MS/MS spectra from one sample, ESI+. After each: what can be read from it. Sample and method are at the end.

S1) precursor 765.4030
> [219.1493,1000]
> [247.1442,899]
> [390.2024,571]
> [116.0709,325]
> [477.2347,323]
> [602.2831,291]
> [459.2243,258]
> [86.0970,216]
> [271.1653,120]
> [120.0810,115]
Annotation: Likely formula C36H56N6O12 ([M+H]+, ion C36H57N6O12+). Estimated probability 0.90. RT = 368 s.
Assigned peaks: 86.0970 = C5H12N+ | 116.0709 = C5H10NO2+ | 120.0810 = C8H10N+ | 219.1493 = C13H19N2O+ | 247.1442 = C14H19N2O2+ | 271.1653 = C13H23N2O4+ | 390.2024 = C20H28N3O5+ | 602.2831 = C29H40N5O9+ loss of C7H17NO3

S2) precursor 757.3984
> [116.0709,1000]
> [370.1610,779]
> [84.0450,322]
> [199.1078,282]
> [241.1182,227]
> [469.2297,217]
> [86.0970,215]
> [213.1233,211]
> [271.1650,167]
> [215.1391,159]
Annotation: Fragments with one fitting formula: 116.0709 C5H10NO2+, 86.0970 C5H12N+, 84.0450 C4H6NO+. Possible markers: 86.0970 (leucine or isoleucine immonium), 84.0450 (glutamate or glutamine fragment). RT = 369 s

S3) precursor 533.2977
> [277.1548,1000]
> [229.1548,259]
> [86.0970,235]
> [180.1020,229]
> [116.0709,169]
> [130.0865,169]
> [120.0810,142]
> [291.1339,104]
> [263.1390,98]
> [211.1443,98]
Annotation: Fragments with one fitting formula: 130.0865 C6H12NO2+, 120.0810 C8H10N+, 116.0709 C5H10NO2+, 86.0970 C5H12N+. Possible markers: 86.0970 (leucine or isoleucine immonium). Formula candidates: C27H41N4O7+ (97% of fragment height); C25H46N2O8P+ (97% of fragment height). RT = 371 s

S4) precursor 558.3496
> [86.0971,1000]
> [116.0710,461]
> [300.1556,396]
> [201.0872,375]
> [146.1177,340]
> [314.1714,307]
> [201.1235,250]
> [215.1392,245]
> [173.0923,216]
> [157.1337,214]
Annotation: Likely formula C26H47N5O8 ([M+H]+, ion C26H48N5O8+). Estimated probability 0.77. RT = 371 s.
Assigned peaks: 86.0971 = C5H12N+ | 116.0710 = C5H10NO2+ | 146.1177 = C7H16NO2+ | 157.1337 = C8H17N2O+ | 173.0923 = C7H13N2O3+ | 201.0872 = C8H13N2O4+ | 201.1235 = C9H17N2O3+ | 215.1392 = C10H19N2O3+ | 300.1556 = C13H22N3O5+ | 314.1714 = C14H24N3O5+

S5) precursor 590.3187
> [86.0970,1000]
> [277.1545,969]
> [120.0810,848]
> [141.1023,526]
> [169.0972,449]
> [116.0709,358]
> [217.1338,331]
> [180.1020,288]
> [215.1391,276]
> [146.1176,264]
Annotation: Fragments with one fitting formula: 169.0972 C8H13N2O2+, 146.1176 C7H16NO2+, 141.1023 C7H13N2O+, 120.0810 C8H10N+, 116.0709 C5H10NO2+, 86.0970 C5H12N+. Possible markers: 120.0810 (phenylalanine immonium), 86.0970 (leucine or isoleucine immonium). RT = 375 s

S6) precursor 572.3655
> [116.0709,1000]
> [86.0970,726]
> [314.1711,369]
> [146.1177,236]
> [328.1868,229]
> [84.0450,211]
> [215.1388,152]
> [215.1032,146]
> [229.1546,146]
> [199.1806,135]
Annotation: Likely formula C27H49N5O8 ([M+H]+, ion C27H50N5O8+). Estimated probability 0.82. RT = 376 s.
Assigned peaks: 84.0450 = C4H6NO+ | 86.0970 = C5H12N+ | 116.0709 = C5H10NO2+ | 146.1177 = C7H16NO2+ | 199.1806 = C11H23N2O+ | 215.1032 = C9H15N2O4+ | 215.1388 = C10H19N2O3+ | 229.1546 = C11H21N2O3+ | 314.1711 = C14H24N3O5+ | 328.1868 = C15H26N3O5+

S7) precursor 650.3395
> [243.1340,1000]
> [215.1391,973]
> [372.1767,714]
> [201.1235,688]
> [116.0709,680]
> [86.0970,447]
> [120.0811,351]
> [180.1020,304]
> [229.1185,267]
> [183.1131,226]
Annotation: Fragments with one fitting formula: 120.0811 C8H10N+, 116.0709 C5H10NO2+, 86.0970 C5H12N+. Possible markers: 120.0811 (phenylalanine immonium), 86.0970 (leucine or isoleucine immonium). RT = 377 s

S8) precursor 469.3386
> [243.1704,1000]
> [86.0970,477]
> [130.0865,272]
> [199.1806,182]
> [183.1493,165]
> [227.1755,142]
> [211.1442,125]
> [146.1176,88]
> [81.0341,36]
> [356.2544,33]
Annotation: Likely formula C24H44N4O5 ([M+H]+, ion C24H45N4O5+). Estimated probability 0.77. RT = 379 s.
Assigned peaks: 86.0970 = C5H12N+ | 130.0865 = C6H12NO2+ | 146.1176 = C7H16NO2+ | 183.1493 = C10H19N2O+ | 199.1806 = C11H23N2O+ | 211.1442 = C11H19N2O2+ | 227.1755 = C12H23N2O2+ | 243.1704 = C12H23N2O3+

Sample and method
Source given for the study: environmental samples
Mass spectrometer: Q Exactive
Method: positive mode
Extract: PPL solid-phase extraction
Material: seawater dissolved organic matter
Title: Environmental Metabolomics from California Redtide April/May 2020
